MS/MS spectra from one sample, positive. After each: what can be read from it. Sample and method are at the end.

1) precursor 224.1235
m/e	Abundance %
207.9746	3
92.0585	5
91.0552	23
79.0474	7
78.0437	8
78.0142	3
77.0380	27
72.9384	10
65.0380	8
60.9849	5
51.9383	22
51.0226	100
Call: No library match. Formula candidates: C7H18N3O5+, score 0.18. RT 0.2 min.

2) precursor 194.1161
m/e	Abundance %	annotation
127.0433	24
107.0507	9
89.0362	37
80.9104	3
78.0448	31
77.0377	51	C6H5+
72.9353	24
65.9417	8
60.9881	28
59.0681	12
58.0638	30	C3H8N+
55.9333	40
53.0324	15
51.0231	100	C4H3+
Call: C11H16NO2+; most likely C11H15NO2 as [M+H]+. No structure assigned. This scan alone may not settle the call. Estimated probability 0.78. RT 0.2 min.
Ranked candidates for C11H15NO2 [M+H]+: C=CCc1cc(O)c(CCN)cc1O (in silico), p=6% | 3,4-Methylenedioxy-N-methylamphetamine (MDMA), CNC(C)Cc1ccc2c(c1)OCO2, p=4% | none of these, p=90%

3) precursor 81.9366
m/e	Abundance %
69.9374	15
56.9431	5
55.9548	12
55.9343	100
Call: Reads as inorganic or metal-containing ion. Estimated probability 0.80. RT 0.2 min.

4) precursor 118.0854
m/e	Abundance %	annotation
90.9020	21
61.9493	10
59.0662	11
58.0637	100	C3H8N+ loss of C2H4O2
57.0536	21
56.0492	5	C3H6N+ loss of C2H6O2
55.9333	21
53.0345	19
50.0141	12
Call: Ion formula C5H12NO2+; adduct and structure open. This scan alone may not settle the call. Estimated probability 0.97. RT 0.4 min.

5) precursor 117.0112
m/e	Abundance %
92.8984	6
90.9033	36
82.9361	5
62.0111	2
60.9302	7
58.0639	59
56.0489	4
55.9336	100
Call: Reads as inorganic or metal-containing ion. Estimated probability 0.80. RT 0.5 min.

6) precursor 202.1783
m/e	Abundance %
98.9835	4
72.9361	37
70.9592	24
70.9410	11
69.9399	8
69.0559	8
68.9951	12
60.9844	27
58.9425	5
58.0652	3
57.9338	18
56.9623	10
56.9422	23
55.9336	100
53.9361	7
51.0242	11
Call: Best ion formula, uncertain: C11H24NO2+. This scan alone may not settle the call. Some main peaks are unassigned, so the spectrum may be mixed. RT 0.5 min.

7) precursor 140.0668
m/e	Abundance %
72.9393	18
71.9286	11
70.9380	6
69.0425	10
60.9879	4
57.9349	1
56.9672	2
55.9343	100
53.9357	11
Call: Reads as inorganic or metal-containing ion. Estimated probability 0.80. RT 0.5 min.

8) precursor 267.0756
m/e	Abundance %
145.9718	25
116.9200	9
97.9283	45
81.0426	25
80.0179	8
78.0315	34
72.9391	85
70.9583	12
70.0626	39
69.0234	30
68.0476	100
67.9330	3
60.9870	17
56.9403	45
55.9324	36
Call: Best ion formula, uncertain: C15H11N2O3+. This scan alone may not settle the call. Some main peaks are unassigned, so the spectrum may be mixed. RT 0.6 min.

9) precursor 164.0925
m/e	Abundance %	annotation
96.0539	5	C4H6N3+ loss of C3H4N2
94.0381	12	C4H4N3+ loss of C3H6N2
93.0283	29
92.0202	6
81.0240	8
80.0288	10
79.0260	37
77.0124	13	C4HN2+ loss of C3H9N3
68.0384	20
67.0267	10
66.0209	100
65.0114	38
64.0080	29
60.9869	12
53.0254	41
53.0122	53	C2HN2+
52.0191	36	C3H2N+
51.9374	24
Call: Tentatively 6-dimethylaminopurine, CN(C)c1ncnc2nc[nH]c12 (C7H9N5, [M+H]+). This scan alone may not settle the call. Estimated probability 0.51. RT 0.6 min.
Ranked candidates for C7H9N5 [M+H]+: 6-dimethylaminopurine, CN(C)c1ncnc2nc[nH]c12, p=51% | N,N-dimethylpurin-4-amine, CN(C)C12N=CN=CC1=NC=N2, p=4% | none of these, p=45%

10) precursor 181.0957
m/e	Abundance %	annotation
88.0283	7
79.9786	3
72.9350	4
72.0702	6
71.0661	2
70.0649	100	C4H8N+
68.0485	15	C4H6N+
66.9625	12
65.0404	2
63.0051	11
56.0513	17
55.0550	3
54.0402	8
53.0390	6	C4H5+
51.0216	2
Call: Ion formula C9H13N2O2+; adduct and structure open. This scan alone may not settle the call. Estimated probability 0.97. RT 0.6 min.

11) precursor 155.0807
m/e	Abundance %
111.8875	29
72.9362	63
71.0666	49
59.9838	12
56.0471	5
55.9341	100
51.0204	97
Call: Ion formula C7H11N2O2+; adduct and structure open. This scan alone may not settle the call. Some main peaks are unassigned, so the spectrum may be mixed. RT 0.6 min.

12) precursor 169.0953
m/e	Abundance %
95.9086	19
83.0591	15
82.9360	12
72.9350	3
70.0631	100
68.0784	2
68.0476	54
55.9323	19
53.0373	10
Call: Ion formula C8H13N2O2+; adduct and structure open. This scan alone may not settle the call. Some main peaks are unassigned, so the spectrum may be mixed. RT 0.7 min.

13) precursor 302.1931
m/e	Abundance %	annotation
185.1051	5
183.1059	7
170.8663	10
128.0650	6
102.0919	8	C5H12NO+
100.9244	15
98.0609	24	C5H8NO+
94.0764	2
85.0859	5
84.0809	58	C5H10N+
82.0767	2
81.0707	41	C6H9+
80.0622	10
79.0545	31	C6H7+
77.0439	6
69.9854	4
69.0562	19
68.0496	8	C4H6N+
67.0562	12
65.0414	7
59.0671	9
59.0488	12	C3H7O+
58.0660	100	C3H8N+
56.9648	12
56.0584	11
56.0482	23	C3H6N+
55.0538	50	C4H7+
55.0168	32	C3H3O+
54.0419	5
53.0385	33	C4H5+
Call: C15H28NO5+; most likely C15H27NO5 as [M+H]+. No structure assigned. Estimated probability 0.78. RT 0.7 min.
Ranked candidates for C15H27NO5 [M+H]+: CC1(C)CC(OC(=O)CCC(=O)O)CC(C)(C)N1CCO, p=11% | CC1(C)CC(O)CC(C)(C)N1CCOC(=O)CCC(=O)O, p=4% | none of these, p=85%

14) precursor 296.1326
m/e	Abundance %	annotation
165.0939	30
164.1004	22
164.0878	29
150.0620	7
149.0668	45
148.0588	35
137.0825	17	C6H9N4+
135.0669	25	C6H7N4+
133.0444	12
130.0610	11	C4H8N3O2+
128.0454	14	C4H6N3O2+
122.0567	100
121.0493	66
120.0428	95
119.0368	18
109.0381	15
108.0423	68
107.0312	11
105.0430	11	C6H5N2+
96.0499	19
95.0569	17
94.0361	39
93.0300	87
92.0219	26
82.0351	15
81.0284	15
73.0241	12
71.0619	42
71.0104	37
69.0424	34
67.0274	30	C3H3N2+
57.0377	13
56.9638	19
55.9340	18
55.0167	26	C3H3O+
52.0143	11
Call: Likely N6,N6-Dimethyladenosine, CN(C)c1ncnc2c1ncn2C1OC(CO)C(O)C1O (C12H17N5O4, [M+H]+). Estimated probability 0.74. RT 0.8 min.
Ranked candidates for C12H17N5O4 [M+H]+: N6,N6-Dimethyladenosine, CN(C)c1ncnc2c1ncn2C1OC(CO)C(O)C1O, p=74% | none of these, p=26%

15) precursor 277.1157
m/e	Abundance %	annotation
185.1024	10
170.8607	12
134.8955	3
127.8841	5
108.0543	3
107.1433	4
107.0479	92	C7H7O+
92.0560	10
91.0531	27	C7H7+
88.9714	1
86.0607	6	C4H8NO+
84.0419	9
79.0507	8
78.0445	7
77.0379	100	C6H5+
69.0547	8
69.0318	6	C4H5O+
68.0491	28	C4H6N+
66.0327	17	C4H4N+
65.0398	22	C5H5+
59.0078	5
58.0636	20	C3H8N+
57.0190	5
56.9640	11
56.0505	17	C3H6N+
51.9400	7
51.0237	16	C4H3+
Call: Tentatively cyclo(3-Hydroxy-Pro-Tyr), O=C1NC(Cc2ccc(O)cc2)C(=O)N2CC(O)CC12 or a related isomer (C14H16N2O4, [M+H]+). Estimated probability 0.61. RT 0.8 min.
Ranked candidates for C14H16N2O4 [M+H]+: cyclo(3-Hydroxy-Pro-Tyr), O=C1NC(Cc2ccc(O)cc2)C(=O)N2CC(O)CC12, p=61% | none of these, p=39%

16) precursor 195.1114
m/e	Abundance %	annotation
108.0795	8	C7H10N+ loss of C3H5NO2
107.0431	2
98.0596	4	C5H8NO+ loss of C5H7NO
71.0676	36
70.0650	100	C4H8N+
69.0513	9
68.0469	74
67.0552	4	C5H7+
55.9361	8
55.0144	7
54.0339	10	C3H4N+
53.0372	33	C4H5+
52.0317	5
51.0247	11
Call: [M+H]+ of C10H14N2O2; probably O=C1C2CCCN2C(=O)C2CCCN12 or a near isomer. Estimated probability 0.72. RT 0.9 min.
Ranked candidates for C10H14N2O2 [M+H]+: O=C1C2CCCN2C(=O)C2CCCN12, p=72% | C=CCC1NC(=O)C2CCCN2C1=O, p=5% | none of these, p=23%

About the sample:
Sample origin: Antarctic bacteria
MS platform: Agilent QTOF
Study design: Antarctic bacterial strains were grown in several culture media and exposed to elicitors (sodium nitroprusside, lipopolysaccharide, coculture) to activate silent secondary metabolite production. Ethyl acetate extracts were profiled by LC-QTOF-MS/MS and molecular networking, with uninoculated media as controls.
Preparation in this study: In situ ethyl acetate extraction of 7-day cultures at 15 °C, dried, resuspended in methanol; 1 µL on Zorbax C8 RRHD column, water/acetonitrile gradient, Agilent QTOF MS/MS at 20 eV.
Run details: medium: CGA
Data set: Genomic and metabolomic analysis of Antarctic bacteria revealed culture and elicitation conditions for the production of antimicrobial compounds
Keywords: Metabolome, Antarctic, Bacteria
Accession: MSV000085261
